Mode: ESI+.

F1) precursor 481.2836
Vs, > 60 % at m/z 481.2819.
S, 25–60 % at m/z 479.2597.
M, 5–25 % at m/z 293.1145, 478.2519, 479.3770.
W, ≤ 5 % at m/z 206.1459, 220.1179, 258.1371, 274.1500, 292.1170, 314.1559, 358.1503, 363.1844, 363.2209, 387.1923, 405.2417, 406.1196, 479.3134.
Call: Ion formula C28H43NaO3P+; adduct and structure open. Another ion of the same compound would help confirm this. RT 565 s.

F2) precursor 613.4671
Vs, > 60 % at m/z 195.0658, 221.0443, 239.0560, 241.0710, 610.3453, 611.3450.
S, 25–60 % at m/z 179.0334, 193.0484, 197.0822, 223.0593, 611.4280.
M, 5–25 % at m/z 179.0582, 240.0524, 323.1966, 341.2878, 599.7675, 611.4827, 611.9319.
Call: Fragment formulas: 241.0710 C11H13O6+, 221.0443 C11H9O5+, 195.0658 C10H11O4+. Ion formula probably C35H65O8+. RT 585 s.

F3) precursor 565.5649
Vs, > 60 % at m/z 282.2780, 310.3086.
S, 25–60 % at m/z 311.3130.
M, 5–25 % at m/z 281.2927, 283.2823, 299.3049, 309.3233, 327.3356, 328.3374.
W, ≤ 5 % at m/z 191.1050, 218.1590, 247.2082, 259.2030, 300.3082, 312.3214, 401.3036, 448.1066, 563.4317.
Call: [M+H]+ of C36H72N2O2; probably N-[2-(hexadecanoylamino)ethyl]octadecanamide, CCCCCCCCCCCCCCCCCC(=O)NCCNC(=O)CCCCCCCCCCCCCCC or a near isomer. A better scan would help confirm this. Estimated probability 0.74. RT 572 s.
Candidates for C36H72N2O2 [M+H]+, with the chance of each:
  N-[2-(hexadecanoylamino)ethyl]octadecanamide, CCCCCCCCCCCCCCCCCC(=O)NCCNC(=O)CCCCCCCCCCCCCCC 74%
  something else 26%

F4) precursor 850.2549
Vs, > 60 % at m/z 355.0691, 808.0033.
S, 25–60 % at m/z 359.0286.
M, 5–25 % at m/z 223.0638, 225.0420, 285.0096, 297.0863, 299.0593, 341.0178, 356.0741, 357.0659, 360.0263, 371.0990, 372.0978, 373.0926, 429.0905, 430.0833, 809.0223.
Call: Reads as siloxane background ion. Estimated probability 0.95. RT 590 s.

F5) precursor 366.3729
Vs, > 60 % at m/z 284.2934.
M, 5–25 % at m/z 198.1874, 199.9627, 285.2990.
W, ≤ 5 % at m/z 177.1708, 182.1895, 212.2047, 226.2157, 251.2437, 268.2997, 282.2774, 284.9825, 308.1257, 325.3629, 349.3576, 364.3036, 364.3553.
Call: Peaks explained: 284.2934 C18H38NO+, 226.2157 C14H28NO+. Tentatively N-cyclohexyloctadecanamide, CCCCCCCCCCCCCCCCCC(=O)NC1CCCCC1 or a related isomer (C24H47NO, [M+H]+). Estimated probability 0.62. RT 590 s.
Candidates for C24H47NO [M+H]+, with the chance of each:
  N-cyclohexyloctadecanamide, CCCCCCCCCCCCCCCCCC(=O)NC1CCCCC1 62%
  something else 38%

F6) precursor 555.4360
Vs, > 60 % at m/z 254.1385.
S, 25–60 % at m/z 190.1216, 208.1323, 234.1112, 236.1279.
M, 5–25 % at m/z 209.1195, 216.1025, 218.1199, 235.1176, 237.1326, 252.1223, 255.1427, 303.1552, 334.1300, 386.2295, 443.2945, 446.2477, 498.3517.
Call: Ion formula probably C31H59N2O6+. Another ion of the same compound would help confirm this. Estimated probability 0.72. RT 553 s.

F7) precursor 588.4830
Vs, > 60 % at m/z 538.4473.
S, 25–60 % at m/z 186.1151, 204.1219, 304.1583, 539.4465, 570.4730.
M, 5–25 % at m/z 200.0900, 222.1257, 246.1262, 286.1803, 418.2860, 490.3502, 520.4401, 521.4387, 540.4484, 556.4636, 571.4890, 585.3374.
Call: Mass differences fit H2O to 570.4730. Ion formula probably C33H66NO7+. RT 564 s.

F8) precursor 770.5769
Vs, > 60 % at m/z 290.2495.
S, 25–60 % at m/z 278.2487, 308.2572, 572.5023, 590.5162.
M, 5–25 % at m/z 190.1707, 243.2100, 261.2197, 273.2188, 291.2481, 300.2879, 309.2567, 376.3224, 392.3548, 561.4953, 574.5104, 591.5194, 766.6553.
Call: Mass differences fit C6H12O6 to 590.5162. Ion formula C43H80NO10+; adduct and structure open. Estimated probability 0.98. RT 572 s.

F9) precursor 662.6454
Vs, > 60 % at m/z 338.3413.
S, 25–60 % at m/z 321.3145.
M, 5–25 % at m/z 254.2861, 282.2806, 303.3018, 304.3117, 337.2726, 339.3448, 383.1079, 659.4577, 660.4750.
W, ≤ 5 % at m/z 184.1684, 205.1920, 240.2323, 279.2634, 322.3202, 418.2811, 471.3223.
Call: Ion formula probably C43H84NO3+. A better scan would help confirm this. Estimated probability 0.77. RT 555 s.

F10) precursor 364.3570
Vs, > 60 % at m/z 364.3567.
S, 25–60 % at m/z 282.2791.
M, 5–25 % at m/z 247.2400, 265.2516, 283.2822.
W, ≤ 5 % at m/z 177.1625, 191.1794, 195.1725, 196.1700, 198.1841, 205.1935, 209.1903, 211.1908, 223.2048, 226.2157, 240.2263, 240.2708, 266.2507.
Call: Ion C24H46NO+, likely [M+H]+ of C24H45NO; structure open. A better scan would help confirm this. Estimated probability 0.73. RT 554 s.

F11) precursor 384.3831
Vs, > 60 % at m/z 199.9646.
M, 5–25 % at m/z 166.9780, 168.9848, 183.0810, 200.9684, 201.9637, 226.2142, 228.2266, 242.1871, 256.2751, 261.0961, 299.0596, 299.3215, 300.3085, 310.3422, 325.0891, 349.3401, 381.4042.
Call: Ion formula probably C24H50NO2+. Some main peaks are unassigned, so the spectrum may be mixed. RT 591 s.

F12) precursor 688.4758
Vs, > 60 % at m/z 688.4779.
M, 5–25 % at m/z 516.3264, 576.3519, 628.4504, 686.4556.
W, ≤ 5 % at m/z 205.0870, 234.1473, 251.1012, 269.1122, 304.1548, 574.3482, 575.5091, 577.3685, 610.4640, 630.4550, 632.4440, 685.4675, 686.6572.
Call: Ion formula probably C38H67NNaO8+. A better scan would help confirm this. RT 579 s.

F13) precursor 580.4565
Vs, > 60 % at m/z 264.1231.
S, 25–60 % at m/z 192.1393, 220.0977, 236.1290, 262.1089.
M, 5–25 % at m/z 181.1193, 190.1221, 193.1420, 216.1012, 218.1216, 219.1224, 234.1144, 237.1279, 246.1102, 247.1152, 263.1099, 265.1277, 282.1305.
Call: Ion formula probably C34H62NO6+. Another ion of the same compound would help confirm this. Estimated probability 0.78. RT 586 s.

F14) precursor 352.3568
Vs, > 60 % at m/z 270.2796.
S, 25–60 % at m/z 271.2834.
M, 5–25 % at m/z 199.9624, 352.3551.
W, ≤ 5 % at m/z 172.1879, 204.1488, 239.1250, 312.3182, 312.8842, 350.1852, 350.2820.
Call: Ion formula probably C23H46NO+. A better scan would help confirm this. Estimated probability 0.70. RT 562 s.

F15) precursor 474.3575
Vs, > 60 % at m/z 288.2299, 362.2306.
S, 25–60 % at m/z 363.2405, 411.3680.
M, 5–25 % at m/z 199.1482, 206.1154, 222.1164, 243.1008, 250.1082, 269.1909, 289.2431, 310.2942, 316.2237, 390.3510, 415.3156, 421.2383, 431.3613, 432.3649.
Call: Fragments: 362.2306 C21H32NO4+, 250.1082 C13H16NO4+. Ion formula probably C29H48NO4+. RT 587 s.

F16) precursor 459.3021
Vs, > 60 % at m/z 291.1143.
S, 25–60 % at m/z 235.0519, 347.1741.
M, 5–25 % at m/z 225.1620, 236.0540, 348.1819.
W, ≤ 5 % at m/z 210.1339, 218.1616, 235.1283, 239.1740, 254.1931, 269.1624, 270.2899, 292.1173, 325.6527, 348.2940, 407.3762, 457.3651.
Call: Ion C28H44O3P+, likely [M+H]+ of C28H43O3P; structure open. A better scan would help confirm this. Estimated probability 0.85. RT 566 s.
Candidates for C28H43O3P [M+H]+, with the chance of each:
  bis(2,4-ditert-butylphenyl) hydrogen phosphite, CC(C)(C)c1ccc(OP(O)Oc2ccc(C(C)(C)C)cc2C(C)(C)C)c(C(C)(C)C)c1 44%
  bis(3,5-ditert-butylphenyl) hydrogen phosphite, CC(C)(C)c1cc(OP(O)Oc2cc(C(C)(C)C)cc(C(C)(C)C)c2)cc(C(C)(C)C)c1 3%
  bis(3,4-ditert-butylphenyl) hydrogen phosphite, CC(C)(C)c1ccc(OP(O)Oc2ccc(C(C)(C)C)c(C(C)(C)C)c2)cc1C(C)(C)C 3%
  something else 50%

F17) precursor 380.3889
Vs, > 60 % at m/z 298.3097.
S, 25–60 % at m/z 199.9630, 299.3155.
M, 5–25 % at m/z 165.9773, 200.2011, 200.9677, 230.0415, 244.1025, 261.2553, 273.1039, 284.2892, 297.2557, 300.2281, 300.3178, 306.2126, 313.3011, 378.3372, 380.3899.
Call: Ion formula C25H50NO+; adduct and structure open. A better scan would help confirm this. RT 594 s.

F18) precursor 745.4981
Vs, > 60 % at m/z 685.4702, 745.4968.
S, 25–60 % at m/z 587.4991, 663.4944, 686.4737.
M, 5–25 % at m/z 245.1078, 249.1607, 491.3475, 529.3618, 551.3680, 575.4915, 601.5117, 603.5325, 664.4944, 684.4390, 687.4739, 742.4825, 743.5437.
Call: Ion formula C38H75NaO10P+; adduct and structure open. A better scan would help confirm this. RT 561 s.

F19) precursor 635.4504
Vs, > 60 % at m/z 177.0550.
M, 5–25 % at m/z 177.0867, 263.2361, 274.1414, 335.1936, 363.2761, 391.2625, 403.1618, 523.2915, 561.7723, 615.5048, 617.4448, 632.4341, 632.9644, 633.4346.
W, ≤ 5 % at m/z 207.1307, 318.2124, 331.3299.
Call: Fragments: 263.2361 C18H31O+, 177.0550 C10H9O3+. Ion formula probably C37H63O8+. Estimated probability 0.81. RT 565 s.
Candidates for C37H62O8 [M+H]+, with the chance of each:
  COc1cc(C=CC(=O)OCCCCCCCCCCCCCCCCCCCCCCCC(=O)OCC(O)CO)ccc1O 37%
  something else 63%

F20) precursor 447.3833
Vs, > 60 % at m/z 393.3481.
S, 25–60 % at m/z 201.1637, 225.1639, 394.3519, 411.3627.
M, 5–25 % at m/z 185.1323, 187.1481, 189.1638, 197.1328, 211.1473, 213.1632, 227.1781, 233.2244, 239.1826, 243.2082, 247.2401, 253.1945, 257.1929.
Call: Mass differences fit 2 H2O to 411.3627. Ion C29H51O3+, likely [M+H]+ of C29H50O3; structure open. RT 576 s.

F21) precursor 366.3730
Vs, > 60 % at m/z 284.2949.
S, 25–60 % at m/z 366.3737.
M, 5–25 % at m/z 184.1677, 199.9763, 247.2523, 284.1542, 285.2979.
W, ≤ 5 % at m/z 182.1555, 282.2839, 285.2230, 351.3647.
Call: Ion formula C24H48NO+; adduct and structure open. A better scan would help confirm this. Estimated probability 0.93. RT 591 s.

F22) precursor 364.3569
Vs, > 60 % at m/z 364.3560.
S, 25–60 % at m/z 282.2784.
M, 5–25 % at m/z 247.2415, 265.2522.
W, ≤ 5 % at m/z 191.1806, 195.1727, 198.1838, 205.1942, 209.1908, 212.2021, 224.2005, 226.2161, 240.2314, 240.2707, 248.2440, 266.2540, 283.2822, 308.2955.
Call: Peaks explained: 282.2784 C18H36NO+, 265.2522 C18H33O+, 247.2415 C18H31+, 226.2161 C14H28NO+. A weak lead: FA 18:1 amide of cyclohexylamine, C24H45NO, [M+H]+. Estimated probability 0.50. RT 557 s.

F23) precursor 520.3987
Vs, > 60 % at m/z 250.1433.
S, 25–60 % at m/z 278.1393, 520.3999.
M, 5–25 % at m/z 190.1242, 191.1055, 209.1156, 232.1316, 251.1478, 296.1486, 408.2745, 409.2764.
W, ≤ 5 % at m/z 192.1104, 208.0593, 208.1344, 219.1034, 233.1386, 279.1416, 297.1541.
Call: Ion formula probably C31H54NO5+. A better scan would help confirm this. Estimated probability 0.77. RT 577 s.

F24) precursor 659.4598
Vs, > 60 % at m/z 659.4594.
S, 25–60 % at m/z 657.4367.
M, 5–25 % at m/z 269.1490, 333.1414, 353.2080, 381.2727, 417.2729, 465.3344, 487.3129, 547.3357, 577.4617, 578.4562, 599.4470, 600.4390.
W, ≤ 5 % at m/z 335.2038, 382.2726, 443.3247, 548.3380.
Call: Ion formula probably C36H64N2NaO7+. A better scan would help confirm this. RT 569 s.

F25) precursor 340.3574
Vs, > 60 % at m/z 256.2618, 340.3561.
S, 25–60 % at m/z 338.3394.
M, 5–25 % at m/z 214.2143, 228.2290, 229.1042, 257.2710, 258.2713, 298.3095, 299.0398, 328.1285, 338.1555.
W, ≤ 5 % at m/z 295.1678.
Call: Mass differences fit C3H6 to 298.3095. Ion formula C22H46NO+; adduct and structure open. A better scan would help confirm this. RT 589 s.

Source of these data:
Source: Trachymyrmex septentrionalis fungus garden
Mass spectrometer: maXis
Material: fungus garden
Method: C18 reversed phase, ESI, maXis Q-TOF
Extract: dichloromethane/methanol
Project: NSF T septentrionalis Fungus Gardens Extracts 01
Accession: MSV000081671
